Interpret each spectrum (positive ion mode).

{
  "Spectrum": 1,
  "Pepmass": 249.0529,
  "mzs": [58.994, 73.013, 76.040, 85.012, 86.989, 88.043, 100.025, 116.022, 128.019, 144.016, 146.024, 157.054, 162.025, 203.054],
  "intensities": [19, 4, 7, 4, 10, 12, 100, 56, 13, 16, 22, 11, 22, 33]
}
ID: The ion is C8H13N2O5S+. A better scan would help confirm this. Some main peaks are unassigned, so the spectrum may be mixed. Eluted at 6.3 min.

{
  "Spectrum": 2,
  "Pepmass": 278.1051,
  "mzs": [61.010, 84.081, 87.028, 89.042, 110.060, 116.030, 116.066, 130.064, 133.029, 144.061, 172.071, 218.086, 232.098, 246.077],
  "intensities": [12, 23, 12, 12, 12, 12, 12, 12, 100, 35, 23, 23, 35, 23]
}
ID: Mass differences fit CH2O2 to 232.098. By mass alone: 84.081 C5H10N+. Possible markers: 84.081 (lysine or pipecolate immonium). Candidate ion formulas, none certain: C11H20NO5S+ (score 0.41, explains 67%). Eluted at 6.3 min.

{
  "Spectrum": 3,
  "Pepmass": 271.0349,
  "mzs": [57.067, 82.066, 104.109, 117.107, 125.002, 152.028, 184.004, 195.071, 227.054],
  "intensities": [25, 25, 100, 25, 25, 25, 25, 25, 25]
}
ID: The ion is C8H12N2NaO5S+. This ion alone may not settle the call. Some main peaks are unassigned, so the spectrum may be mixed. Eluted at 6.3 min.

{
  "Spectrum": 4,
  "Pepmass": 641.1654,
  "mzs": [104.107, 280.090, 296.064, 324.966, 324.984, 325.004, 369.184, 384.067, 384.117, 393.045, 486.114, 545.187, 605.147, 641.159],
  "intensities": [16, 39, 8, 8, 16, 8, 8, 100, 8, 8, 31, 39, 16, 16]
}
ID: Mass differences fit 2 H2O to 605.147. By mass alone: 104.107 C5H14NO+. Possible markers: 104.107 (choline). Eluted at 6.3 min.

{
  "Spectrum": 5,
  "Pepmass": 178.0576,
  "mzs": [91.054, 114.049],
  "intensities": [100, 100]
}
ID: Best ion formula, uncertain: C6H9N3NaO2+. A better scan would help confirm this. Some main peaks are unassigned, so the spectrum may be mixed. Eluted at 6.3 min.

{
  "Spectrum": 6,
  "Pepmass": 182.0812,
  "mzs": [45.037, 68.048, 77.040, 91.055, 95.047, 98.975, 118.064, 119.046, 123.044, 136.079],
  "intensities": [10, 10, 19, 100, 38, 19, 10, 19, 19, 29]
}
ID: The ion is C9H12NO3+. A better scan would help confirm this. Eluted at 6.3 min.

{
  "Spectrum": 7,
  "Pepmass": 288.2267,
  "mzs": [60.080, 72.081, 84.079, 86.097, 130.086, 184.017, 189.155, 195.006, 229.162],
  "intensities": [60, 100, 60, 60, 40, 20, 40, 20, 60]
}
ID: By mass alone: 86.097 C5H12N+, 72.081 C4H10N+, 60.080 C3H10N+. Possible markers: 86.097 (leucine or isoleucine immonium). Candidate ion formulas, none certain: C14H30N3O3+ (score 0.11, explains 51%). Eluted at 6.3 min.

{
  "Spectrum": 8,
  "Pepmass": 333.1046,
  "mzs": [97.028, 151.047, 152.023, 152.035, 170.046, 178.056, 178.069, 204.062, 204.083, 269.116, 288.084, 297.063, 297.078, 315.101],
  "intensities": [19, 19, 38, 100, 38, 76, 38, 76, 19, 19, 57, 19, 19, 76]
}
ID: [M+Na]+ of C14H18N2O6; a weak lead is Glutamyltyrosine, NC(CCC(=O)NC(Cc1ccc(O)cc1)C(=O)O)C(=O)O or something close to it. Likely class: Carboxylic acids and derivatives. A better scan would help confirm this. Confidence 0.61. Eluted at 6.3 min.
Assigned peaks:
97.028 C5H5O2+
151.047 C5H8N2NaO2+
152.035 C7H6NO3+
170.046 C7H8NO4+
204.062 C9H11NNaO3+
288.084 C13H15NNaO5+
Ranked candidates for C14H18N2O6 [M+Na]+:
0.11 Glutamyltyrosine, NC(CCC(=O)NC(Cc1ccc(O)cc1)C(=O)O)C(=O)O
0.05 NC(CCC(=O)OC(=O)C(N)Cc1ccc(O)cc1)C(=O)O
0.84 other

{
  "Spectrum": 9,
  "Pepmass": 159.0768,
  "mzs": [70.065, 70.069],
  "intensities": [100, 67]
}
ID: C6H11N2O3+; most likely C6H10N2O3 as [M+H]+. No structure assigned. Likely class: Carboxylic acids and derivatives. A better scan would help confirm this. Confidence 0.92. Eluted at 6.3 min.
Assigned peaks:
70.065 C4H8N+

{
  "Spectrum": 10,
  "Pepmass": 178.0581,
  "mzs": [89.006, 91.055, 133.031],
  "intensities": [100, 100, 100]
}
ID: Best ion formula, uncertain: C6H9N3NaO2+. A better scan would help confirm this. Some main peaks are unassigned, so the spectrum may be mixed. Eluted at 6.3 min.

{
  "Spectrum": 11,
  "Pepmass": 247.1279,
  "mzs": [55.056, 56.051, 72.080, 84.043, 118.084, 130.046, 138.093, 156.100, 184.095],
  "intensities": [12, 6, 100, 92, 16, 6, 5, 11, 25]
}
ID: Likely gamma-glutamylvaline, CC(C)C(NC(=O)CCC(N)C(=O)O)C(=O)O (C10H18N2O5, [M+H]+). Likely class: Carboxylic acids and derivatives. Confidence 0.70. Eluted at 6.3 min.
Assigned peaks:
72.080 C4H10N+ valine immonium
84.043 C4H6NO+
156.100 C8H14NO2+
184.095 C9H14NO3+
Ranked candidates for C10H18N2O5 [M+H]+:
0.70 gamma-glutamylvaline, CC(C)C(NC(=O)CCC(N)C(=O)O)C(=O)O
0.04 2-amino-5-[[(1S)-1-carboxybutyl]amino]-5-oxopentanoic acid, CCCC(NC(=O)CCC(N)C(=O)O)C(=O)O
0.26 other

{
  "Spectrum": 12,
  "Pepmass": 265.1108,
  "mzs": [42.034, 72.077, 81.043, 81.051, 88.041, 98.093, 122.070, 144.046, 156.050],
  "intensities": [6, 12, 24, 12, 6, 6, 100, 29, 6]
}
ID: Best ion formula, uncertain: C12H17N4OS+. A better scan would help confirm this. Confidence 0.78. Eluted at 6.3 min.
Assigned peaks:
42.034 C2H4N+
122.070 C6H8N3+

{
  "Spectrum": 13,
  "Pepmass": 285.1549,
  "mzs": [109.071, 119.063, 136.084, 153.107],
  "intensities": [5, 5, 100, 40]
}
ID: Best ion formula, uncertain: C12H21N4O4+. This ion alone may not settle the call. Confidence 0.81. Eluted at 6.3 min.

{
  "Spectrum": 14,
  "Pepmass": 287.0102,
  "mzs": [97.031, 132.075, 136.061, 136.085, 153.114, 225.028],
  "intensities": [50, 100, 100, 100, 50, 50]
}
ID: Best ion formula, uncertain: C8H12KN2O5S+. This ion alone may not settle the call. Eluted at 6.3 min.

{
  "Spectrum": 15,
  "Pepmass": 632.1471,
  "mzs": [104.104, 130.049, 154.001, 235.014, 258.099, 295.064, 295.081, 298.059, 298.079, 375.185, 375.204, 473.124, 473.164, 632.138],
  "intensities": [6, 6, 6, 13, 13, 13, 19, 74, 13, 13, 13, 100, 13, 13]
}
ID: No confident match or formula. Eluted at 6.3 min.

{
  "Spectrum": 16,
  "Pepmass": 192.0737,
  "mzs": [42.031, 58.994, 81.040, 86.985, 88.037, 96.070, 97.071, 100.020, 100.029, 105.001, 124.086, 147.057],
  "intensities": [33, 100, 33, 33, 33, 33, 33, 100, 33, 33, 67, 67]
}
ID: The ion is C7H11N3NaO2+. This ion alone may not settle the call. Some main peaks are unassigned, so the spectrum may be mixed. Eluted at 6.3 min.

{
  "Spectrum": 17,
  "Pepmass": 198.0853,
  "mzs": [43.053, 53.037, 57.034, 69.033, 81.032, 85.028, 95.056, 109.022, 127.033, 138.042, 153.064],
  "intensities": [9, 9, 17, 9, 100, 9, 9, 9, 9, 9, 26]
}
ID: Likely Citrulline, NC(=O)NCCCC(N)C(=O)O (C6H13N3O3, [M+Na]+). Likely class: Carboxylic acids and derivatives. This ion alone may not settle the call. Confidence 0.79. Eluted at 6.3 min.
Assigned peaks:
43.053 C3H7+
57.034 C3H5O+
69.033 C4H5O+
81.032 C3H6NaO+
85.028 C4H5O2+
153.064 C5H10N2NaO2+

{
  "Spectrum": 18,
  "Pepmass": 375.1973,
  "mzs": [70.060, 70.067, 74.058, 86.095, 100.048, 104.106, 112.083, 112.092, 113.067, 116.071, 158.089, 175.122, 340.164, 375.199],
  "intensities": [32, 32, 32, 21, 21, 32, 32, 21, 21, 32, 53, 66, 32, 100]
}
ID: By mass alone: 116.071 C5H10NO2+, 104.106 C5H14NO+. Possible markers: 104.106 (choline). Eluted at 6.3 min.

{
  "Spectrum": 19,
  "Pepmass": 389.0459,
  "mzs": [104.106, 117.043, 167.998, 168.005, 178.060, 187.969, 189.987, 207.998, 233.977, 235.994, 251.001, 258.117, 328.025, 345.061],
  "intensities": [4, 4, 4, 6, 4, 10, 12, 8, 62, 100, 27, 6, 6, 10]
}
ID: Candidate ion formulas, none certain: C10H15N4NaO9P+ (score 0.68, explains 88%). If right, neutral C10H15N4O9P, [M+Na]+. Eluted at 6.3 min.

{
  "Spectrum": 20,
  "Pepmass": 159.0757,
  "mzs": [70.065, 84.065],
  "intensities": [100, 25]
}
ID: C6H11N2O3+; most likely C6H10N2O3 as [M+H]+. No structure assigned. A better scan would help confirm this. Confidence 0.92. Eluted at 6.3 min.
Assigned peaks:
70.065 C4H8N+

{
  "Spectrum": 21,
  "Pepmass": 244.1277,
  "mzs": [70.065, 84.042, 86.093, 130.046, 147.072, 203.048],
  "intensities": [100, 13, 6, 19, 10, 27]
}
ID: [M+H]+ of C10H17N3O4; probably Pro-Gln, NC(=O)CCC(NC(=O)C1CCCN1)C(=O)O or a near isomer. Likely class: Carboxylic acids and derivatives. A better scan would help confirm this. Confidence 0.79. Eluted at 6.4 min.
Assigned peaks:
70.065 C4H8N+
Ranked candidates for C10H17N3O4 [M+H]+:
0.79 Pro-Gln, NC(=O)CCC(NC(=O)C1CCCN1)C(=O)O
0.21 other

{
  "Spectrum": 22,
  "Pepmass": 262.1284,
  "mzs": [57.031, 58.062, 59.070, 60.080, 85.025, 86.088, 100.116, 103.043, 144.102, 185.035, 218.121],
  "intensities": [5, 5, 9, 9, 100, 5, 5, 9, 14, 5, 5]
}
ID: The ion is C11H20NO6+. A better scan would help confirm this. Some main peaks are unassigned, so the spectrum may be mixed. Eluted at 6.4 min.

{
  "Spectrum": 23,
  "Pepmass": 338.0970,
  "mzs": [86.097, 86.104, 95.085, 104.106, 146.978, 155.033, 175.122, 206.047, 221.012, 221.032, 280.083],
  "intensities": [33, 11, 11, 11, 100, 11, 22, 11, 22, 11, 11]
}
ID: Candidate ion formulas, none certain: C14H16N3O7+ (score 0.51, explains 93%). If right, neutral C14H15N3O7, [M+H]+. If C14H16N3O7+: main product ions: 280.083 C13H14NO6+, 175.122 C11H15N2+, 155.033 C7H7O4+, 95.085 C7H11+. Eluted at 6.4 min.

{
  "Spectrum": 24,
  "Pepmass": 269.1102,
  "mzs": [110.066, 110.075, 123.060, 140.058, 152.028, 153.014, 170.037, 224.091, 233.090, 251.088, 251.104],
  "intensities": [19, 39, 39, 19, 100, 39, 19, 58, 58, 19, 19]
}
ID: The ion is C10H18N2NaO5+. This ion alone may not settle the call. Some main peaks are unassigned, so the spectrum may be mixed. Eluted at 6.4 min.

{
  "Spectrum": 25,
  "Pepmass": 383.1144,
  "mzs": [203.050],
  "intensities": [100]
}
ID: Best ion formula, uncertain: C12H24NaO12+. This ion alone may not settle the call. Some main peaks are unassigned, so the spectrum may be mixed. Eluted at 6.4 min.

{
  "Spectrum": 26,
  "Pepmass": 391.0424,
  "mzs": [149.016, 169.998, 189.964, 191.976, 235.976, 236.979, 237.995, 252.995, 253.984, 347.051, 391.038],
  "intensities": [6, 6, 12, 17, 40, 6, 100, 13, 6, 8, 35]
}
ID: Likely inorganic or metal-containing ion. A better scan would help confirm this. Confidence 0.78. Eluted at 6.4 min.

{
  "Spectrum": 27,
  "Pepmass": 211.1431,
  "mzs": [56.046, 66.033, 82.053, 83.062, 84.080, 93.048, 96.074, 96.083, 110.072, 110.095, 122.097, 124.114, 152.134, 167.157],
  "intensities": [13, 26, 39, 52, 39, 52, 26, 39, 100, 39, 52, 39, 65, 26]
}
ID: Best ion formula, uncertain: C11H19N2O2+. Eluted at 6.4 min.

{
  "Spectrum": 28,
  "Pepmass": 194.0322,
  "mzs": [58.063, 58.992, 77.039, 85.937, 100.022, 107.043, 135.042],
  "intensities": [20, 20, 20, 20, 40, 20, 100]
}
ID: The ion is C6H9KN3O2+. This ion alone may not settle the call. Eluted at 6.4 min.

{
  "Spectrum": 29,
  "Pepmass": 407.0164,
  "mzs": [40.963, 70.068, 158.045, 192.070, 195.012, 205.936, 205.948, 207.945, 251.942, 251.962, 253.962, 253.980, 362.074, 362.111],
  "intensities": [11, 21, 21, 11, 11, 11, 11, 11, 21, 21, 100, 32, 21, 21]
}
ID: Likely inorganic or metal-containing ion. Confidence 0.65. Eluted at 6.4 min.

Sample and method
Organism: Homo sapiens
Mass spectrometer: ABI Sciex 6600 TripleTOF
Material: Cultured cells
Genotype: wild type
Strain: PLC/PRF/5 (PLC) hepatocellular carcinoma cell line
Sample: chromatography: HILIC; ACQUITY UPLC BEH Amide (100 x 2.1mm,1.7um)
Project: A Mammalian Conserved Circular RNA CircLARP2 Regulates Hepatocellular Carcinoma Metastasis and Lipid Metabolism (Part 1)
